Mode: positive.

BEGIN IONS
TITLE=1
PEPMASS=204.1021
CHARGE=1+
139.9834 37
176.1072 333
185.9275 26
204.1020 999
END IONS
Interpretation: Ion C12H14NO2+, likely [M+H]+ of C12H13NO2; structure open. Observed at 0.9 min.
Assigned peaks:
- m/z 204.1020 precursor
- m/z 176.1072 C11H14NO+ (CO lost)

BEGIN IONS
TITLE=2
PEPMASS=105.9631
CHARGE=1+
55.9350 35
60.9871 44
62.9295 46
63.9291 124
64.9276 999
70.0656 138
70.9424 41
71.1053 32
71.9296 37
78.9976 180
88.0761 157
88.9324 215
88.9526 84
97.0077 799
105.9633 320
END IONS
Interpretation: Not annotated. Observed at 0.2 min.

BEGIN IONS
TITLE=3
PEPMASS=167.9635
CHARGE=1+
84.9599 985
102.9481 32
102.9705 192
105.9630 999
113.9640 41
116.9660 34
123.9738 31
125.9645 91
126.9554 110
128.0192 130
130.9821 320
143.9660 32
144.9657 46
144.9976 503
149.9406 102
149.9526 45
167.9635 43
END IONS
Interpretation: Likely inorganic or metal-containing ion. Observed at 0.3 min.

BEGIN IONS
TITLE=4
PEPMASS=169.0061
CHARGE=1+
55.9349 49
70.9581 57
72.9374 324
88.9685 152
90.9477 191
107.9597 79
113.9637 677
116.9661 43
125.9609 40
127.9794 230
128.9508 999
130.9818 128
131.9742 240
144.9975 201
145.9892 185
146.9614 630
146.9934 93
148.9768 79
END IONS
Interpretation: Likely inorganic or metal-containing ion. Observed at 0.3 min.

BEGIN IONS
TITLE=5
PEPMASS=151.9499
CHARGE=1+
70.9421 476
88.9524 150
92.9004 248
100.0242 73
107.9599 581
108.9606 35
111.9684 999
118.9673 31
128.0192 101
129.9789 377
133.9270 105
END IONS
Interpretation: Likely inorganic or metal-containing ion. Observed at 0.2 min.

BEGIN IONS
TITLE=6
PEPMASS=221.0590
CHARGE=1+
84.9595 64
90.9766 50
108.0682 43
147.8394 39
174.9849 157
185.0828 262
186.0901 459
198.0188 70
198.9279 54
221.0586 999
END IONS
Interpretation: Ion C10H10ClN4+, likely [M+H]+ of C10H9ClN4; structure open. This scan alone may not settle the call. Observed at 0.8 min.
Assigned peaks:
- m/z 221.0586 precursor
- m/z 186.0901 C10H10N4+•
- m/z 185.0828 C10H9N4+ (HCl lost)

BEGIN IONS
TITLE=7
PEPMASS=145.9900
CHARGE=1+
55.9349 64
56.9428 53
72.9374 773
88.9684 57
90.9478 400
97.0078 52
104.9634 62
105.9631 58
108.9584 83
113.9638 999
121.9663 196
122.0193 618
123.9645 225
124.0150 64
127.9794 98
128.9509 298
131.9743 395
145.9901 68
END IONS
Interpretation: Likely inorganic or metal-containing ion. Observed at 0.3 min.

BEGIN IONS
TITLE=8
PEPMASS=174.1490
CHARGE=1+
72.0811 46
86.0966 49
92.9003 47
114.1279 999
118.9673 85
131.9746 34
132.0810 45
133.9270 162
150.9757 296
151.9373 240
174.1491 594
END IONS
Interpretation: Tentative composition C9H20NO2+. This spectrum alone may not be enough to confirm it. Observed at 0.5 min.
Possible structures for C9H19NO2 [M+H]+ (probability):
- Imagabalin, CCCC(C)CC(N)CC(=O)O (20%)
- other (80%)
Assigned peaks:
- m/z 174.1491 precursor
- m/z 114.1279 C7H16N+ (C2H4O2 lost)
- m/z 86.0966 C5H12N+ (C4H8O2 lost)
- m/z 72.0811 C4H10N+

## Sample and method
Instrument: Q Exactive
Sample: run type: standard; method: C18 reversed-phase UHPLC, Q Exactive, LC-MS/MS; material: six-compound sulfonamide standard mix (sulfamethizole, sulfachloropyridazine, sulfadimethoxine and others)
Title: ONR - Primary - Standards
